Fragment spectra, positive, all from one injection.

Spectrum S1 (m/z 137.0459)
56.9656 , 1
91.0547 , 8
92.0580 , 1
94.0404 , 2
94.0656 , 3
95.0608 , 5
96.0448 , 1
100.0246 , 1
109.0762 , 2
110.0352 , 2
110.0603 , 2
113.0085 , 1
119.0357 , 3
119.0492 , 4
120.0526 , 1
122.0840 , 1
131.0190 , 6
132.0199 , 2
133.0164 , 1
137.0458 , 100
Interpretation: Ion formula C5H5N4O+; adduct and structure open. Elutes at 17 s.

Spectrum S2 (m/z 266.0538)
56.9656 , 8
84.0814 , 16 [C5H10N+]
84.9602 , 25
98.9758 , 100
104.1073 , 10
116.9861 , 67
122.0715 , 60 [C6H8N3+]
134.0327 , 22
134.9966 , 35 [C4H4KN2O+]
144.0477 , 12
144.9808 , 48
150.0063 , 36 [C4H5KN3O+]
158.9965 , 99 [C6H4KN2O+]
160.0002 , 9
162.9914 , 79 [C5H4KN2O2+]
177.0071 , 85 [C6H6KN2O2+ loss of C3H7NO2]
190.9888 , 13
200.0226 , 9 [C8H7KN3O+ loss of CH6O3]
205.0018 , 22 [C7H6KN2O3+ loss of C2H7NO]
218.9836 , 22
219.0180 , 8
219.9847 , 21
220.9814 , 10
237.0282 , 50 [C8H10KN2O4+ loss of CH3N]
238.0325 , 14
255.0388 , 44
256.0467 , 14
266.0537 , 35 [precursor]
Interpretation: Ion C9H13KN3O4+, likely [M+K]+ of C9H13N3O4; structure open. (p = 0.83). Elutes at 18 s.
Chance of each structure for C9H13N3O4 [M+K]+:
28% Deoxycytidine, N=c1ccn(C2CC(O)C(CO)O2)c(O)n1
72% something else

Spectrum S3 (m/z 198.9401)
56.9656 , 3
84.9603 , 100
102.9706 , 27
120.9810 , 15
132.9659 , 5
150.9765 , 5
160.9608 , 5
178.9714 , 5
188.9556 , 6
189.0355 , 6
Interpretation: Likely inorganic or metal-containing ion. (p = 0.80). Elutes at 18 s.

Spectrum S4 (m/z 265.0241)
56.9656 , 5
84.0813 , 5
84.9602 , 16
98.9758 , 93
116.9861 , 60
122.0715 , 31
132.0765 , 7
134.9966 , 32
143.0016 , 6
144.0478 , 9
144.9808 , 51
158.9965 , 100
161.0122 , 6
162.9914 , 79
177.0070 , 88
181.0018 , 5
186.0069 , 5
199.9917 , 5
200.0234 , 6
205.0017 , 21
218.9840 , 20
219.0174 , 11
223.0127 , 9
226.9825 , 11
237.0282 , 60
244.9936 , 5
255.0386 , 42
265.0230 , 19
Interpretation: Likely calcium adduct ion: CaC7H13O8+. (p = 0.92). Elutes at 18 s.

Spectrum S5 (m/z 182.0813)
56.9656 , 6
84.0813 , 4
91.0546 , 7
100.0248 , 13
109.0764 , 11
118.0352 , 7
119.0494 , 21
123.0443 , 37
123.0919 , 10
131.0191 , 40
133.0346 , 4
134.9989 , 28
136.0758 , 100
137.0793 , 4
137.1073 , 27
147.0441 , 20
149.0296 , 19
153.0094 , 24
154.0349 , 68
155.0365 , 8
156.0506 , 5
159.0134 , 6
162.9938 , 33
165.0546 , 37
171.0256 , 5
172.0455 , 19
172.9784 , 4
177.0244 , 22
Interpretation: Likely Tyrosine, NC(Cc1ccc(O)cc1)C(=O)O (C9H11NO3, [M+H]+). Much of the strong signal is not assigned to this ion. Elutes at 18 s.

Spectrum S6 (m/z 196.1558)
56.9656 , 3
70.0658 , 3
84.0814 , 3
84.9603 , 23
102.9707 , 6
108.0561 , 7 [C5H6N3+ loss of C4H12N2]
109.0766 , 3
120.9810 , 4
131.0191 , 3
137.1074 , 100 [C8H13N2+ loss of CH5N3]
138.1111 , 5
154.0351 , 5
154.0610 , 7
154.1338 , 6 [C8H16N3+ loss of CH2N2]
179.1292 , 30 [C9H15N4+ loss of NH3]
187.0025 , 19
191.0333 , 3
196.1558 , 29 [precursor]
Interpretation: Ion C9H18N5+, likely [M+H]+ of C9H17N5; structure open. (p = 0.86). Elutes at 19 s.

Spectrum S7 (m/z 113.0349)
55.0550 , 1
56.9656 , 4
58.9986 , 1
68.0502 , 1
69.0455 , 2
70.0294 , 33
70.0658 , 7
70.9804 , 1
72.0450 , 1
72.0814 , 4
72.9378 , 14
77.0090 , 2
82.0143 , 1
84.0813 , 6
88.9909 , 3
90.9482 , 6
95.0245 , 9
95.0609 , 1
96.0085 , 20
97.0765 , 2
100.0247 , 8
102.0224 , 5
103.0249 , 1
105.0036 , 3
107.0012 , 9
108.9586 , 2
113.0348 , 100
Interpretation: Likely Uracil, O=c1cc[nH]c(=O)[nH]1 (C4H4N2O2, [M+H]+). Elutes at 20 s.

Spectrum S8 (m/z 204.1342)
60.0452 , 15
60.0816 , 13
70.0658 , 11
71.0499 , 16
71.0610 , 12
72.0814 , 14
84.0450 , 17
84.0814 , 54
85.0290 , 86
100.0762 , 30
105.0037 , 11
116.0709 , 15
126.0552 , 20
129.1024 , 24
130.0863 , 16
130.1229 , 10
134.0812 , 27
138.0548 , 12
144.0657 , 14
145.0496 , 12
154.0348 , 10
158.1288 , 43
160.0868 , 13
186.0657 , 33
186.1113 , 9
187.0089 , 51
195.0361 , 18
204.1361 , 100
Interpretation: Mass differences fit CH2O2 to 158.1288, C2H5NO2 to 129.1024. Small ions: 158.1288 C7H16N3O+, 144.0657 C6H10NO3+, 134.0812 C5H12NO3+, 130.1229 C7H16NO+, 130.0863 C6H12NO2+, 129.1024 C6H13N2O+, 116.0709 C5H10NO2+, 100.0762 C5H10NO+, 85.0290 C4H5O2+, 84.0814 C5H10N+, 84.0450 C4H6NO+, 72.0814 C4H10N+, 71.0610 C3H7N2+, 71.0499 C4H7O+, 70.0658 C4H8N+. Often a marker: 85.0290 (the acylcarnitine marker), 84.0814 (lysine or pipecolate immonium), 84.0450 (glutamate or glutamine fragment); isomers are possible. Elutes at 20 s.

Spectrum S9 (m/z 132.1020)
61.0114 , 4
69.0706 , 7 [C5H9+ loss of CH5NO2]
86.0970 , 100 [C5H12N+ loss of CH2O2]
87.0268 , 6
87.1002 , 3
90.0555 , 26 [C3H8NO2+ loss of C3H6]
132.1021 , 3 [precursor]
Interpretation: Tentatively Leucine, CC(C)CC(N)C(=O)O or a related isomer (C6H13NO2, [M+H]+). (p = 0.55). Elutes at 21 s.
Chance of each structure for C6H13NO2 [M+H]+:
55% Leucine, CC(C)CC(N)C(=O)O
6% Isoleucine, CCC(C)C(N)C(=O)O
39% something else

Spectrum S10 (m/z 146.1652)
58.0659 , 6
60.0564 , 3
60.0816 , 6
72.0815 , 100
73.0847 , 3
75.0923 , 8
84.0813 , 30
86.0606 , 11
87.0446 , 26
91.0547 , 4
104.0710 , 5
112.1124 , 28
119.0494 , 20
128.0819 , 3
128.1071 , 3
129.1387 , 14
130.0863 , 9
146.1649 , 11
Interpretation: C7H19N3, seen as [M+H]+; assigned to spermidine, NCCCCNCCCN. Elutes at 21 s.

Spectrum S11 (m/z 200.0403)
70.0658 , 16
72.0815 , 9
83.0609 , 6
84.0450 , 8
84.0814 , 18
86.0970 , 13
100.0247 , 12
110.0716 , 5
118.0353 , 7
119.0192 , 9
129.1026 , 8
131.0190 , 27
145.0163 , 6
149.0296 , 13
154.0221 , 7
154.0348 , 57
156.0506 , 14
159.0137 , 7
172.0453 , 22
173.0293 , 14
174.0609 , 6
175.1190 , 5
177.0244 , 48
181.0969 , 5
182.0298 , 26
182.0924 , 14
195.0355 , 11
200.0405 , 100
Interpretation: Mass differences fit H2O to 182.0298, HCN to 173.0293, CO to 172.0453, CH2O2 to 154.0348. Elutes at 21 s.

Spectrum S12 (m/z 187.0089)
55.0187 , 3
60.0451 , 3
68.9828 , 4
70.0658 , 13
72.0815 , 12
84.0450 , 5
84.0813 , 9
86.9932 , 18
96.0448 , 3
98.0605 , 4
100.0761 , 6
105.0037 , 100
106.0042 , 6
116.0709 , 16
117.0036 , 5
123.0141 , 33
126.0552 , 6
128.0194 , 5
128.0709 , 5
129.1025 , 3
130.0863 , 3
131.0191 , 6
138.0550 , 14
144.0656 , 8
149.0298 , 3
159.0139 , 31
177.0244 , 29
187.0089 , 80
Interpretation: Mass differences fit CO to 159.0139. Elutes at 21 s.

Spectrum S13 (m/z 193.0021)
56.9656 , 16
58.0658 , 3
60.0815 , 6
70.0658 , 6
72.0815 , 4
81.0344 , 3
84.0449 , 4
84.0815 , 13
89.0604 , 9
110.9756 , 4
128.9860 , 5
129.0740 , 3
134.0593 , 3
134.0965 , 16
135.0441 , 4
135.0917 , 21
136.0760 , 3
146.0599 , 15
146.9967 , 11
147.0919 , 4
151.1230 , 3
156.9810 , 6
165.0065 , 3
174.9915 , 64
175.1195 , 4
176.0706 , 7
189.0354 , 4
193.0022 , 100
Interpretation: Likely calcium adduct ion: CaC4H9O6+. This scan alone may not settle the call. (p = 0.95). Elutes at 22 s.

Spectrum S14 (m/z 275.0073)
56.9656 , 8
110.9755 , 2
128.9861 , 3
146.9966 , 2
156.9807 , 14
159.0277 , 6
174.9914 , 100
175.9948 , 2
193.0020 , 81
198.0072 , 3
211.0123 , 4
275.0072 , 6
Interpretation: Likely metal adduct ion. This scan alone may not settle the call. (p = 0.87). Elutes at 22 s.

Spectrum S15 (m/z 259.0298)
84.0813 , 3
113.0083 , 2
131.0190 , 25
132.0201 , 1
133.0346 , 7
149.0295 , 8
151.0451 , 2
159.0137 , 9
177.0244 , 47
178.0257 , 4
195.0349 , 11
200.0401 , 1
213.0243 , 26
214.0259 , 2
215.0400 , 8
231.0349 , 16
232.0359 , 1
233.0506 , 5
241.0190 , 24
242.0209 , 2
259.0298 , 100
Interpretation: Mass differences fit H2O to 241.0190, CO to 231.0349, CO2 to 215.0400, CH2O2 to 213.0243. Elutes at 22 s.

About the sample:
Organism or sample type: Rattus norvegicus
Mass spectrometer: Q Exactive
Preparation in this study: Feces extracted in 50% methanol with bead homogenization, lyophilized, resuspended in 50% MeOH with sulfadimethoxine. Plasma extracted in 80% methanol. Vanquish UHPLC, Kinetex C18 column, Q Exactive, positive mode.
Time: time point 4
Sleep: sleep deprivation
Extract: methanol-water methanol-water (1:1)
Treatment: control diet
Latitude and longitude as deposited: 42.06 N, 87.67 W
Material: feces
Strain: Sprague Dawley
Method: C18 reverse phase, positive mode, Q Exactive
Study: ONR Primary - Stool and Plasma
MassIVE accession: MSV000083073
